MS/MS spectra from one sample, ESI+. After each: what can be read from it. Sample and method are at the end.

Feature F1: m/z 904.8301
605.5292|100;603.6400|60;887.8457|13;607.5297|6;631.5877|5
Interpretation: Tentative composition C57H110NO6+. Some main peaks are unassigned, so the spectrum may be mixed. RT 28.9 min.

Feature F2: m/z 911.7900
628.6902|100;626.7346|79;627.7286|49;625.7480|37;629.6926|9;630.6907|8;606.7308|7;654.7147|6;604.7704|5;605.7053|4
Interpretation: Tentative composition C57H106NaO6+. The selected precursor is its M+2 isotope peak. RT 28.9 min.

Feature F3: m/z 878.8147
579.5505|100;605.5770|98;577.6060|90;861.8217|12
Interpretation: Tentative composition C55H108NO6+. This scan alone may not settle the call. RT 29.0 min.

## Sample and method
Species: Homo sapiens
MS platform: LTQ Velos ETD
This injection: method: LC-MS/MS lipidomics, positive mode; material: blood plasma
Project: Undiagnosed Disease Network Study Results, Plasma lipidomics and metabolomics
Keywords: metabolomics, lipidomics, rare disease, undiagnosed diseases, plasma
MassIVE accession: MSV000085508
